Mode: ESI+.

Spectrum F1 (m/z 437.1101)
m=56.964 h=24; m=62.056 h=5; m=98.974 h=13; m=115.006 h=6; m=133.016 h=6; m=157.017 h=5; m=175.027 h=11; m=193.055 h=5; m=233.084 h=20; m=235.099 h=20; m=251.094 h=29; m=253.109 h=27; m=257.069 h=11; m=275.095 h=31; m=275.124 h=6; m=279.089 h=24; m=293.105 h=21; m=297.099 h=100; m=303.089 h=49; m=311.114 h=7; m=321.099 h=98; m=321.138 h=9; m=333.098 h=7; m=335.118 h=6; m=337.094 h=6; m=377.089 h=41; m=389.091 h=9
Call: Reads as metal adduct ion. Observed at 724 s.

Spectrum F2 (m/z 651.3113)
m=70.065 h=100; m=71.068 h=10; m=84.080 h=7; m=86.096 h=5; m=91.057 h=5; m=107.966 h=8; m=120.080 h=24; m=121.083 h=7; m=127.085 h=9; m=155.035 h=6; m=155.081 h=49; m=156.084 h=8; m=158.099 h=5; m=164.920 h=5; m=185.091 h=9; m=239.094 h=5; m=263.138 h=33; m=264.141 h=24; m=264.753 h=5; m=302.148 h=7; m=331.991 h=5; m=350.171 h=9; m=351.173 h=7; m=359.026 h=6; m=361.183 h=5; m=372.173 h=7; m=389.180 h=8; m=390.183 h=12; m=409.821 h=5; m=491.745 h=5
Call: Tentatively O=C(CNC(=O)C1CCCN1)NC(Cc1ccccc1)C(=O)NC(CO)C(=O)N1CCCC1C(=O)NC(Cc1ccccc1)C(=O)O or a related isomer (C33H42N6O8, [M+H]+). Likely class: Polypeptides. Observed at 727 s.
Assigned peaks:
- 390.183 = C14H26N6O7+•
- 389.180 = C19H25N4O5+
- 372.173 = C16H26N3O7+
- 302.148 = C16H20N3O3+
- 263.138 = C14H19N2O3+
- 185.091 = C8H13N2O3+
- 155.081 = C7H11N2O2+
- 127.085 = C6H11N2O+
- 120.080 = C8H10N+
- 86.096 = C5H12N+
- 84.080 = C5H10N+
- 70.065 = C4H8N+
Candidates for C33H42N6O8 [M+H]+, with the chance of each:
- 69% O=C(CNC(=O)C1CCCN1)NC(Cc1ccccc1)C(=O)NC(CO)C(=O)N1CCCC1C(=O)NC(Cc1ccccc1)C(=O)O
- 31% none of these

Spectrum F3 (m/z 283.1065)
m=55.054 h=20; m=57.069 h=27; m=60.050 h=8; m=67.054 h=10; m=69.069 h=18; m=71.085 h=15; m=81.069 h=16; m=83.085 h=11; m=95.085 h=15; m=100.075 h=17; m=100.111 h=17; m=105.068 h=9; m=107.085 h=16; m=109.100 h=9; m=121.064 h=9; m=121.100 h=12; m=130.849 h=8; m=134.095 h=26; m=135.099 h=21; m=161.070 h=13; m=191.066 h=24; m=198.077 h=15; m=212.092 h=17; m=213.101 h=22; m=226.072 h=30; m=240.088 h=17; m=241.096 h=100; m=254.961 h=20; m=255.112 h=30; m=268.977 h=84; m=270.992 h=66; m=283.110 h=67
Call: Composition C16H15N2O3+; not identified further. A better scan would help confirm this. Observed at 730 s.
Assigned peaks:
- 255.112 = C15H15N2O2+ (CO lost)
- 241.096 = C14H13N2O2+ (C2H2O lost)
- 240.088 = C14H12N2O2+•
- 226.072 = C13H10N2O2+•
- 213.101 = C13H13N2O+ (C3H2O2 lost)
- 212.092 = C13H12N2O+•
- 198.077 = C12H10N2O+•
- 161.070 = C9H9N2O+
- 121.064 = C8H9O+
- 107.085 = C8H11+
- 105.068 = C8H9+
- 81.069 = C6H9+
- 69.069 = C5H9+
- 67.054 = C5H7+
- 57.069 = C4H9+
- 55.054 = C4H7+

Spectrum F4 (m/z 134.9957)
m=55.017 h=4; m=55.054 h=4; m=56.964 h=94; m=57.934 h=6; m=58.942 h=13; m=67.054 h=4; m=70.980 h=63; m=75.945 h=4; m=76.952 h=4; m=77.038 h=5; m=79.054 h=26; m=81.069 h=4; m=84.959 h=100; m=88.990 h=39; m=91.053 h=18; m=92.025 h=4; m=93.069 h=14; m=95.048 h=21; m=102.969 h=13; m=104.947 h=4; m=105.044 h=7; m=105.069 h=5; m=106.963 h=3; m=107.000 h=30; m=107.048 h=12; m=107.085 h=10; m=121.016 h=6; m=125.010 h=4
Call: Likely calcium adduct ion: CaC2H7O4+. Observed at 725 s.

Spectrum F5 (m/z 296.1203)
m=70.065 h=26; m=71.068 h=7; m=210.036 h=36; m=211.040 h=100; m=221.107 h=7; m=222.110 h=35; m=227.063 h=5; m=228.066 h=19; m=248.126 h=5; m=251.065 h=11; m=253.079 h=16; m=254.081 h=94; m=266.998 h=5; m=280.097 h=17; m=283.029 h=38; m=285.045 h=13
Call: Composition C17H18N3S+; not identified further. Some main peaks are unassigned, so the spectrum may be mixed. Observed at 730 s.

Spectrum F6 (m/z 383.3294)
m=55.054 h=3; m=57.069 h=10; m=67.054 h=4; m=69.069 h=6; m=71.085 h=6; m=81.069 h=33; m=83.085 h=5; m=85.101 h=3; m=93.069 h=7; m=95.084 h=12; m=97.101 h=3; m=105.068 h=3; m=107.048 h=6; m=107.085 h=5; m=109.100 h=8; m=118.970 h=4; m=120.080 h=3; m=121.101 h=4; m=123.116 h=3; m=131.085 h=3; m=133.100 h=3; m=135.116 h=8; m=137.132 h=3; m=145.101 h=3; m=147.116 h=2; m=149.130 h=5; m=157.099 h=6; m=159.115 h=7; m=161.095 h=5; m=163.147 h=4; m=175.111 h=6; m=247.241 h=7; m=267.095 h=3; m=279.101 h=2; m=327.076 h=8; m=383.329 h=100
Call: Tentatively 3,5-cholestadien-7-one, CC(C)CCCC(C)C1CCC2C3C(=O)C=C4C=CCCC4(C)C3CCC12C or a related isomer (C27H42O, [M+H]+). Likely class: Steroids and steroid derivatives. Observed at 724 s.
Assigned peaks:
- 383.329 = precursor
- 247.241 = C18H31+
- 175.111 = C12H15O+
- 163.147 = C12H19+
- 161.095 = C11H13O+
- 159.115 = C12H15+
- 157.099 = C12H13+
- 147.116 = C11H15+
- 145.101 = C11H13+
- 137.132 = C10H17+
- 135.116 = C10H15+
- 133.100 = C10H13+
- 131.085 = C10H11+
- 123.116 = C9H15+
- 121.101 = C9H13+
- 109.100 = C8H13+
- 107.085 = C8H11+
- 107.048 = C7H7O+
- 105.068 = C8H9+
- 97.101 = C7H13+
- 95.084 = C7H11+
- 93.069 = C7H9+
- 85.101 = C6H13+
- 83.085 = C6H11+
- 81.069 = C6H9+
- 71.085 = C5H11+
- 69.069 = C5H9+
- 67.054 = C5H7+
- 57.069 = C4H9+
- 55.054 = C4H7+
Candidates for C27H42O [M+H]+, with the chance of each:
- 41% 3,5-cholestadien-7-one, CC(C)CCCC(C)C1CCC2C3C(=O)C=C4C=CCCC4(C)C3CCC12C
- 20% CC(C)CCCC(C)C1CCC2C3=CC=C4CC(=O)CCC4(C)C3CCC21C
- 6% CC(C)CCCC(C)C1CCC2C3=CC(=O)C4CC=CCC4(C)C3CCC21C
- 33% none of these

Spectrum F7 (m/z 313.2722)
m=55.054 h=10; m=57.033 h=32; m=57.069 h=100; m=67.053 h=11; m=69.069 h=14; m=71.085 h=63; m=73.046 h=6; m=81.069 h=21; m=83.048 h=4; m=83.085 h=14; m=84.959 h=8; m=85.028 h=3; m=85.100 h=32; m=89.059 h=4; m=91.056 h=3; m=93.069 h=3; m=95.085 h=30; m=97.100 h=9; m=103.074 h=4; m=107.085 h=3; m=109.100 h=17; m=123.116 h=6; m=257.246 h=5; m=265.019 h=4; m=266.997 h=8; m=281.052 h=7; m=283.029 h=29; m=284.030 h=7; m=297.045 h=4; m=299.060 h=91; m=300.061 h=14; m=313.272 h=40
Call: A weak lead: MG 16:0, C19H38O4, [M+H-H2O]+. Observed at 721 s.
Assigned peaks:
- 313.272 = precursor
- 257.246 = C16H33O2+ (C3H4O lost)
- 123.116 = C9H15+
- 109.100 = C8H13+
- 97.100 = C7H13+
- 95.085 = C7H11+
- 85.100 = C6H13+
- 83.085 = C6H11+
- 81.069 = C6H9+
- 71.085 = C5H11+
- 69.069 = C5H9+
- 67.053 = C5H7+
- 57.069 = C4H9+
- 57.033 = C3H5O+
- 55.054 = C4H7+

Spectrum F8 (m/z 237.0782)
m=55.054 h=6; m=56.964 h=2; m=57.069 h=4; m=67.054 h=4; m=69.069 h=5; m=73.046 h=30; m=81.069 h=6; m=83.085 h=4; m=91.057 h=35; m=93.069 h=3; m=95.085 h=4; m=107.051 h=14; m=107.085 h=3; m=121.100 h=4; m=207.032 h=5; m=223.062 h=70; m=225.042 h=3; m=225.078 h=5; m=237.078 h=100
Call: Reads as siloxane background ion. Possibly formed in the source. Observed at 723 s.

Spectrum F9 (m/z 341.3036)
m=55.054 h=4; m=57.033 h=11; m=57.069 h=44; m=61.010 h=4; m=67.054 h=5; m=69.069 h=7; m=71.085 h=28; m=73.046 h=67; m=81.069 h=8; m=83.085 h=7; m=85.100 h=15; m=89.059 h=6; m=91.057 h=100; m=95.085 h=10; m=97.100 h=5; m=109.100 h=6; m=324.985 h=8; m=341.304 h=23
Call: Composition C21H41O3+; not identified further. Some main peaks are unassigned, so the spectrum may be mixed. Observed at 721 s.

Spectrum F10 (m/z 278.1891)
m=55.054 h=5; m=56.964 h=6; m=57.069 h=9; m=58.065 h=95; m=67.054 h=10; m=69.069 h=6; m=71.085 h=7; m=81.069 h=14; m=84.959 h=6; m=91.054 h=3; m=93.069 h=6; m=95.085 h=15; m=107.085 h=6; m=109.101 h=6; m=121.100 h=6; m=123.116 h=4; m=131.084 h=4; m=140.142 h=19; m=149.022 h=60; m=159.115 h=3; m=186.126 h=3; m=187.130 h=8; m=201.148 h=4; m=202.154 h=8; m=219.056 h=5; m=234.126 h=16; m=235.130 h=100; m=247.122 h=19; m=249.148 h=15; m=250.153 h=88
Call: Composition C20H24N+; not identified further. A better scan would help confirm this. Some main peaks are unassigned, so the spectrum may be mixed. Observed at 728 s.

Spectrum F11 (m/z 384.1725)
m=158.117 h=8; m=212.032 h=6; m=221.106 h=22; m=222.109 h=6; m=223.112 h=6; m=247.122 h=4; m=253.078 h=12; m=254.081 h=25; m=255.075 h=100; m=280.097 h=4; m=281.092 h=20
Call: Composition C21H26N3O2S+; not identified further. Some main peaks are unassigned, so the spectrum may be mixed. Observed at 731 s.

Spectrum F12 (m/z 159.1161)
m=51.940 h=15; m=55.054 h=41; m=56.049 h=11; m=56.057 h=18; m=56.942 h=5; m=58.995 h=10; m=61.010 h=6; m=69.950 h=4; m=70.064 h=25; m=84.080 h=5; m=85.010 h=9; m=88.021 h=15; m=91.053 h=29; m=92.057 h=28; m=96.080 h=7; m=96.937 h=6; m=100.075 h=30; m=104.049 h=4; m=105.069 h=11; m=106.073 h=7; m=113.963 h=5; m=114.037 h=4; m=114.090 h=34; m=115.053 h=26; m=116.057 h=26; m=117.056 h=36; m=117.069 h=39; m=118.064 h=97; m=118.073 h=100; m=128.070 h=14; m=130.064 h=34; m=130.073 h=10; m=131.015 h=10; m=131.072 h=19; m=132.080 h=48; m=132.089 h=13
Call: Precursor loses C3H6 to 117.069, C5H8 to 91.053. Low-mass fragments fit 117.069 C9H9+, 115.053 C9H7+, 105.069 C8H9+, 91.053 C7H7+, 55.054 C4H7+. Formula: undetermined. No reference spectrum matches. Observed at 724 s.

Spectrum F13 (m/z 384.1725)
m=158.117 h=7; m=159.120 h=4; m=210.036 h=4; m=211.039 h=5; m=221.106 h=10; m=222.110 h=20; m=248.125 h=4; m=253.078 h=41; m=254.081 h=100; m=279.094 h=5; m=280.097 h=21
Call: [M+H]+ of C21H25N3O2S, probably Quetiapine, OCCOCCN1CCN(C2=Nc3ccccc3Sc3ccccc32)CC1. Some main peaks are unassigned, so the spectrum may be mixed. Observed at 730 s.

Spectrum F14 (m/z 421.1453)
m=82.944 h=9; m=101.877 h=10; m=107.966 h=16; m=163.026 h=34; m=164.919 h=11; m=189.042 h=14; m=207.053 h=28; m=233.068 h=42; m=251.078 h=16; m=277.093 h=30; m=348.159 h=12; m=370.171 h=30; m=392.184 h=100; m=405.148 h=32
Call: Tentative composition C19H26NaO9+. A better scan would help confirm this. Some main peaks are unassigned, so the spectrum may be mixed. Observed at 728 s.

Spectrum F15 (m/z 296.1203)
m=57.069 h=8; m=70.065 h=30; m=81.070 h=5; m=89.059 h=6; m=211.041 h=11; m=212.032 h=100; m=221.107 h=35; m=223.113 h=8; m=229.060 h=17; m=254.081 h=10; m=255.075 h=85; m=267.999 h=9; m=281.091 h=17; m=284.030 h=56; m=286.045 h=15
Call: Composition C17H18N3S+; not identified further. Some main peaks are unassigned, so the spectrum may be mixed. Observed at 731 s.

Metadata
Species: Homo sapiens
Instrument: Orbitrap Fusion Lumos
Method: C18 HSS T3, positive mode
Group: suite 2 material A
Extract: cold ethanol protein precipitation
Material: plasma (NIST RM 8231 suite)
Dataset: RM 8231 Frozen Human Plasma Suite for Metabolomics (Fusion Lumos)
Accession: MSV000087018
